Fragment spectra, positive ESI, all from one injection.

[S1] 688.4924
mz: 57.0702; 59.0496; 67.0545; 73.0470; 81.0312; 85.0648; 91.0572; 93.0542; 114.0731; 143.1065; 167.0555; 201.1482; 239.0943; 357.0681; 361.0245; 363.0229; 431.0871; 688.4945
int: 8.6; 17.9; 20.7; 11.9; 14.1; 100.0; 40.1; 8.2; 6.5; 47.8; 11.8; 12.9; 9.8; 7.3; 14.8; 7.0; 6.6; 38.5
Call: Small ions: 143.1065 C8H15O2+, 93.0542 C3H9O3+, 85.0648 C5H9O+, 67.0545 C5H7+, 59.0496 C3H7O+, 57.0702 C4H9+. No formula scored well. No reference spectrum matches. Elutes at 11.3 min.

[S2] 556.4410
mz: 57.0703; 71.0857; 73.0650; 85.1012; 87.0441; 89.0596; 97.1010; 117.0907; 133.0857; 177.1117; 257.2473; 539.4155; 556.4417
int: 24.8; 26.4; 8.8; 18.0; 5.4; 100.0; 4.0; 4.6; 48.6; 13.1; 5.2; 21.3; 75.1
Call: [M+NH4]+ of C28H58O9; a weak lead is Octaethylene glycol monododecyl ether, CCCCCCCCCCCCOCCOCCOCCOCCOCCOCCOCCOCCO or something close to it. Estimated probability 0.61. Elutes at 9.8 min.
Chance of each structure for C28H58O9 [M+NH4]+: Octaethylene glycol monododecyl ether, CCCCCCCCCCCCOCCOCCOCCOCCOCCOCCOCCOCCO: 61% | other: 39%
Annotated peaks: 57.0703 C4H9+ | 71.0857 C5H11+ | 73.0650 C4H9O+ | 85.1012 C6H13+ | 87.0441 C4H7O2+ | 89.0596 C4H9O2+ | 97.1010 C7H13+ | 117.0907 C6H13O2+ | 257.2473 C16H33O2+ | 539.4155 C28H59O9+ (NH3 lost) | 556.4417 C28H62NO9+ precursor

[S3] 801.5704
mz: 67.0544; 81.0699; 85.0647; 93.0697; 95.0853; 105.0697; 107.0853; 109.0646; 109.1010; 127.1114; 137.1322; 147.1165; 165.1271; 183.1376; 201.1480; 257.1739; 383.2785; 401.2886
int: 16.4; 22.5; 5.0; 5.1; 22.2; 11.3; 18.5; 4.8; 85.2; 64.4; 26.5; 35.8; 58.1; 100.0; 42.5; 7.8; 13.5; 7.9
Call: Small ions: 165.1271 C11H17O+, 147.1165 C11H15+, 137.1322 C10H17+, 127.1114 C8H15O+, 109.1010 C8H13+, 107.0853 C8H11+, 105.0697 C8H9+, 95.0853 C7H11+, 93.0697 C7H9+, 81.0699 C6H9+, 67.0544 C5H7+. No formula scored well. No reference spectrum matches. Elutes at 10.4 min.

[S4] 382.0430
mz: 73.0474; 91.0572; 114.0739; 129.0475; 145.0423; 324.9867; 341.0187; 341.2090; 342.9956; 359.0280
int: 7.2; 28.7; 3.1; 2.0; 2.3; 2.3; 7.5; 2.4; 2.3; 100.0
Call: Reads as siloxane background ion. Estimated probability 0.95. Elutes at 11.3 min.

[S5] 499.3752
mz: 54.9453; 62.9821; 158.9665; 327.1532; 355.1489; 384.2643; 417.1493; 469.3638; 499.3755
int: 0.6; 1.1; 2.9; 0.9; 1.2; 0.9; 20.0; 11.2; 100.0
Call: C30H52NaO4+; most likely C30H52O4 as [M+Na]+. No structure assigned. Elutes at 9.3 min.

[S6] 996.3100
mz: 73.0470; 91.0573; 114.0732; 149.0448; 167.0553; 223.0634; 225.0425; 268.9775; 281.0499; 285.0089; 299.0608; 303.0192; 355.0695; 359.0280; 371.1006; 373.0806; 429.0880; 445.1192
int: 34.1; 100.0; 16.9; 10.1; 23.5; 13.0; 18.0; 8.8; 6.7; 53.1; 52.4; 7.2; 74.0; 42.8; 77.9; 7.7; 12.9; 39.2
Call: Reads as siloxane background ion. Estimated probability 0.95. Elutes at 11.5 min.

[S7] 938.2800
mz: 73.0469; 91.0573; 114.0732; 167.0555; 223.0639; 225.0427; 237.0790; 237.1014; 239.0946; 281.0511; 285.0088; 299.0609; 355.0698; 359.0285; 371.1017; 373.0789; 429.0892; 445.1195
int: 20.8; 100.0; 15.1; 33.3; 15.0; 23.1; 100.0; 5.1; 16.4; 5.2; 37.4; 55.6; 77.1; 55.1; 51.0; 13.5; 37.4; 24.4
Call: Reads as siloxane background ion. Estimated probability 0.95. Elutes at 12.0 min.

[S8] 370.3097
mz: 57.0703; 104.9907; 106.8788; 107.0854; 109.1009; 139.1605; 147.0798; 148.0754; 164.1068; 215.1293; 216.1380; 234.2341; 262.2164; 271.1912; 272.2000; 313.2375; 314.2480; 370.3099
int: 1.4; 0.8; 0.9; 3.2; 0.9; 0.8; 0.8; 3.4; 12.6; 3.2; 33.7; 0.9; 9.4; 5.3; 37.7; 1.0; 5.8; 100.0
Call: C25H40NO+; most likely C25H39NO as [M+H]+. No structure assigned. Estimated probability 0.84. Elutes at 10.9 min.
Annotated peaks: 107.0854 C8H11+ | 148.0754 C9H10NO+ | 164.1068 C10H14NO+ | 216.1380 C14H18NO+ | 262.2164 C17H28NO+ | 272.2000 C18H26NO+ (C7H14 lost) | 314.2480 C21H32NO+ (C4H8 lost) | 370.3099 C25H40NO+ precursor

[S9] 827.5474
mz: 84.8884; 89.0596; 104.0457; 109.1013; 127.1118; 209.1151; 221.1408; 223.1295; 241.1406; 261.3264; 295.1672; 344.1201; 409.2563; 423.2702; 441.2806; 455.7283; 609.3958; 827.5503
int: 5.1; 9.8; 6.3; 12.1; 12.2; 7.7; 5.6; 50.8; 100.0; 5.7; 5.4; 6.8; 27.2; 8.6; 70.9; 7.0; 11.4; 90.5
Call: Small ions: 127.1118 C8H15O+, 109.1013 C8H13+, 89.0596 C4H9O2+. No formula scored well. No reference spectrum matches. Elutes at 10.4 min.

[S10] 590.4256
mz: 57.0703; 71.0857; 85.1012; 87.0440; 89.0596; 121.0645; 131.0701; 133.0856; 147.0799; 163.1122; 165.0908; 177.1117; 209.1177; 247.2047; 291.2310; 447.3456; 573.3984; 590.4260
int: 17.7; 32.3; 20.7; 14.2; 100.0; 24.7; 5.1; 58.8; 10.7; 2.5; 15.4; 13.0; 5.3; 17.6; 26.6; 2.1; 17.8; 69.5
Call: [M+NH4]+ of C31H56O9; a weak lead is CCCCCCCCCc1ccc(OCCOCCOCCOCCOCCOCCOCCOCCO)cc1 or something close to it. Estimated probability 0.52. Elutes at 9.6 min.
Chance of each structure for C31H56O9 [M+NH4]+: CCCCCCCCCc1ccc(OCCOCCOCCOCCOCCOCCOCCOCCO)cc1: 30% | CCCCCCC(C)(C)c1ccc(OCCOCCOCCOCCOCCOCCOCCOCCO)cc1: 20% | other: 50%
Annotated peaks: 57.0703 C4H9+ | 71.0857 C5H11+ | 85.1012 C6H13+ | 87.0440 C4H7O2+ | 121.0645 C8H9O+ | 131.0701 C6H11O3+ | 147.0799 C10H11O+ | 165.0908 C10H13O2+ | 209.1177 C12H17O3+ | 247.2047 C17H27O+ | 291.2310 C19H31O2+ | 573.3984 C31H57O9+ (NH3 lost) | 590.4260 C31H60NO9+ precursor

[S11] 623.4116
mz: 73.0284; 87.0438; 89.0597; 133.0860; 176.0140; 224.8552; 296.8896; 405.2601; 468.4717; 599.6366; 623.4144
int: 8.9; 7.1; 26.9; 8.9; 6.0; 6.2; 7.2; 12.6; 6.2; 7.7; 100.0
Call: Small ions: 89.0597 C4H9O2+, 87.0438 C4H7O2+, 73.0284 C3H5O2+. Commonly read as 89.0597 (polyethylene glycol unit), though other structures fit. Ranked ion formulas (unconfirmed): C33H60NaO9+ (score 0.19, explains 57%). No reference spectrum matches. Elutes at 10.1 min.

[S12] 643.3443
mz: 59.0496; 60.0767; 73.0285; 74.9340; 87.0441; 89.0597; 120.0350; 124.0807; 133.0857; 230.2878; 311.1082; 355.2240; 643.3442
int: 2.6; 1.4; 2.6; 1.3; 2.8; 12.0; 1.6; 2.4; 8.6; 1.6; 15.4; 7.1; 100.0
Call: C34H52NaO10+; most likely C34H52O10 as [M+Na]+. No structure assigned. Estimated probability 0.73. Elutes at 9.5 min.
Annotated peaks: 59.0496 C3H7O+ | 73.0285 C3H5O2+ | 87.0441 C4H7O2+ | 355.2240 C21H32NaO3+ | 643.3442 C34H52NaO10+ precursor

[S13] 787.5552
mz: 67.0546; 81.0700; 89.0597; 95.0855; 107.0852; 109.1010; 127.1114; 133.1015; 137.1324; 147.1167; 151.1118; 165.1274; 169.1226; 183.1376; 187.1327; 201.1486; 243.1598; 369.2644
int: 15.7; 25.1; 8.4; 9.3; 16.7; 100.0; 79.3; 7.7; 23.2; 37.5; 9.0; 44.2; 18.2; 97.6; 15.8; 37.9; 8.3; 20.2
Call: Small ions: 169.1226 C10H17O2+, 165.1274 C11H17O+, 151.1118 C10H15O+, 147.1167 C11H15+, 137.1324 C10H17+, 127.1114 C8H15O+, 109.1010 C8H13+, 107.0852 C8H11+, 95.0855 C7H11+, 89.0597 C4H9O2+, 81.0700 C6H9+, 67.0546 C5H7+. No formula scored well. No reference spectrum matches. Elutes at 10.4 min.

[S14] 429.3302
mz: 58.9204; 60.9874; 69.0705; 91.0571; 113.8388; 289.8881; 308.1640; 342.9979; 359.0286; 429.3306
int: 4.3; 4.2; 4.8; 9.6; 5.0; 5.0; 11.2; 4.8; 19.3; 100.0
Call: Reads as siloxane background ion. A better scan would help confirm this. Estimated probability 0.93. Elutes at 10.8 min.

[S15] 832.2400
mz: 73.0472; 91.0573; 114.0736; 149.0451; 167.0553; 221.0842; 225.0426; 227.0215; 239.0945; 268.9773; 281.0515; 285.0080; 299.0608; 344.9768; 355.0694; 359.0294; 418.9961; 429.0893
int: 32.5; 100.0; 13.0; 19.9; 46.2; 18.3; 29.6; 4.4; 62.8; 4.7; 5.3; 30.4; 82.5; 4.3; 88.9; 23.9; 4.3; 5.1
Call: Reads as siloxane background ion. Estimated probability 0.95. Elutes at 11.5 min.

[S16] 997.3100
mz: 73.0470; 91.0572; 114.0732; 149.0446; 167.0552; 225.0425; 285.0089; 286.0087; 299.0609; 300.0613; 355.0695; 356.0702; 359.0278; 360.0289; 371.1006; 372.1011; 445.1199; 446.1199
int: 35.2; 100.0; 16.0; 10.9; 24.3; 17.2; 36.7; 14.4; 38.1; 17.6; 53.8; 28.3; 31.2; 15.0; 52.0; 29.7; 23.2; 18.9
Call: Reads as siloxane background ion. Estimated probability 0.95. Elutes at 11.4 min.

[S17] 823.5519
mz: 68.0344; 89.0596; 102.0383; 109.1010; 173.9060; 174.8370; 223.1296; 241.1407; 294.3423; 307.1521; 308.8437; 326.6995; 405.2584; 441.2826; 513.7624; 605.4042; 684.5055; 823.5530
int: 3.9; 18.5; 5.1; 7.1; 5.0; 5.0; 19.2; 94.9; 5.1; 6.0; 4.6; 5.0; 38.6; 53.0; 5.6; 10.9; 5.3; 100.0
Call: Small ions: 109.1010 C8H13+, 89.0596 C4H9O2+. Commonly read as 89.0596 (polyethylene glycol unit), though other structures fit. No formula scored well. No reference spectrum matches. Elutes at 10.6 min.

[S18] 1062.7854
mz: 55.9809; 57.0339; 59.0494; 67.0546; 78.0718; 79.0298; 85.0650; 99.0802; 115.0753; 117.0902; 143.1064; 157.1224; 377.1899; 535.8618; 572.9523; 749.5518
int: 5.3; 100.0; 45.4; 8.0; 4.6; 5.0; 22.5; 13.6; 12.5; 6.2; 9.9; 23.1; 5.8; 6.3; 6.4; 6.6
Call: Small ions: 157.1224 C9H17O2+, 143.1064 C8H15O2+, 115.0753 C6H11O2+, 99.0802 C6H11O+, 85.0650 C5H9O+, 67.0546 C5H7+, 59.0494 C3H7O+, 57.0339 C3H5O+. No formula scored well. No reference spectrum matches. Elutes at 10.5 min.

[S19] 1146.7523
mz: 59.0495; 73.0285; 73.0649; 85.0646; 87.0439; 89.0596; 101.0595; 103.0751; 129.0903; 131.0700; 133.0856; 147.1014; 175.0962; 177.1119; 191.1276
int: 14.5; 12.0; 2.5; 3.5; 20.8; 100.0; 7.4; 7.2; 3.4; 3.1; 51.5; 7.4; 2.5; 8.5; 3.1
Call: Small ions: 147.1014 C7H15O3+, 103.0751 C5H11O2+, 101.0595 C5H9O2+, 89.0596 C4H9O2+, 87.0439 C4H7O2+, 73.0285 C3H5O2+, 59.0495 C3H7O+. Commonly read as 89.0596 (polyethylene glycol unit), though other structures fit. No formula scored well. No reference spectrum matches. Elutes at 6.2 min.

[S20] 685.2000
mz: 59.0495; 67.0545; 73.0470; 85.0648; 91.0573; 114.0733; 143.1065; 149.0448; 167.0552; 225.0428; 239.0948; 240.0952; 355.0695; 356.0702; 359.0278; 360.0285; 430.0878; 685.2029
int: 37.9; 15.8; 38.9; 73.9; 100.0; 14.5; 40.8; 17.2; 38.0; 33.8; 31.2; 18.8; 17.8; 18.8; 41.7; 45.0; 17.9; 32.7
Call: Small ions: 149.0448 C5H9O5+, 143.1065 C8H15O2+, 85.0648 C5H9O+, 67.0545 C5H7+, 59.0495 C3H7O+. No formula scored well. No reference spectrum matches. Elutes at 11.3 min.

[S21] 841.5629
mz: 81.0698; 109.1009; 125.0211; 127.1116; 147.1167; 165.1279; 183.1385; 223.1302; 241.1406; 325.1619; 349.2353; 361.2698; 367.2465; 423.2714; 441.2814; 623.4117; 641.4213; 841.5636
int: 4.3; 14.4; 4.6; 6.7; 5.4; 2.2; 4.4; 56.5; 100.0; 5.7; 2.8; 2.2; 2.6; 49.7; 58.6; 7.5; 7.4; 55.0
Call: Small ions: 147.1167 C11H15+, 127.1116 C8H15O+, 109.1009 C8H13+. No formula scored well. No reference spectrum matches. Elutes at 10.4 min.

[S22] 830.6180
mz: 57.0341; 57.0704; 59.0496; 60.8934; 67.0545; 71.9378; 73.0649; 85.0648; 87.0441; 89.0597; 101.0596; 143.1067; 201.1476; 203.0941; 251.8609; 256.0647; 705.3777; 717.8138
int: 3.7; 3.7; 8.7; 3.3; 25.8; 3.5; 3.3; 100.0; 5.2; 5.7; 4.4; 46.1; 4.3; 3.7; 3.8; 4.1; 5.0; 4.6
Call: Small ions: 143.1067 C8H15O2+, 89.0597 C4H9O2+, 87.0441 C4H7O2+, 85.0648 C5H9O+, 67.0545 C5H7+, 59.0496 C3H7O+. No formula scored well. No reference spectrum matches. Elutes at 10.0 min.

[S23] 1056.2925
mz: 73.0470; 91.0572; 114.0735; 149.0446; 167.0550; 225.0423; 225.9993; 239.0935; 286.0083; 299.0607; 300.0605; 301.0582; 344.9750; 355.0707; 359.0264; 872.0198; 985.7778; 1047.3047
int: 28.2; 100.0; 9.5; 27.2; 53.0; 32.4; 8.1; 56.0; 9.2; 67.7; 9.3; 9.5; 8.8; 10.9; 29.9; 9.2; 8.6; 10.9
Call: Reads as siloxane background ion. Estimated probability 0.95. Elutes at 11.0 min.

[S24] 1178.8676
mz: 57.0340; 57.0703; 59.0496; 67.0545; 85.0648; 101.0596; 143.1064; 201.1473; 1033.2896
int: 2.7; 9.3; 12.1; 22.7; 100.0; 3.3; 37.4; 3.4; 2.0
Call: Small ions: 143.1064 C8H15O2+, 85.0648 C5H9O+, 67.0545 C5H7+, 59.0496 C3H7O+, 57.0703 C4H9+. No formula scored well. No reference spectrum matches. Elutes at 10.8 min.

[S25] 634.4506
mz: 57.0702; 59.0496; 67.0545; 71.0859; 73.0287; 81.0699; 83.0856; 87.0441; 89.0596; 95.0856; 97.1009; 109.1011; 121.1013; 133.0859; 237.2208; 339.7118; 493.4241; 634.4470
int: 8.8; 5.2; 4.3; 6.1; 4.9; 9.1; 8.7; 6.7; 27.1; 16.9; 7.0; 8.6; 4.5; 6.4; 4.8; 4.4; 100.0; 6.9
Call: C33H64NO10+; most likely C33H60O10 as [M+NH4]+. No structure assigned. This ion alone may not settle the call. Estimated probability 0.84. Elutes at 9.9 min.
Annotated peaks: 57.0702 C4H9+ | 59.0496 C3H7O+ | 67.0545 C5H7+ | 71.0859 C5H11+ | 73.0287 C3H5O2+ | 81.0699 C6H9+ | 83.0856 C6H11+ | 87.0441 C4H7O2+ | 89.0596 C4H9O2+ | 95.0856 C7H11+ | 97.1009 C7H13+ | 109.1011 C8H13+ | 121.1013 C9H13+ | 237.2208 C16H29O+ | 493.4241 C31H57O4+ | 634.4470 C33H64NO10+ precursor

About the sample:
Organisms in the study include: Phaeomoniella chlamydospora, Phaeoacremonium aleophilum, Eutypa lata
Acquired on: Q Exactive
Study design: Non-targeted metabolomics of extracts from cultures of grapevine trunk disease fungi, aimed at detecting siderophores. Runs include culture extracts, blanks and pooled QC samples.
Run details: material: fungal culture extract
Project: Fungal Siderophores
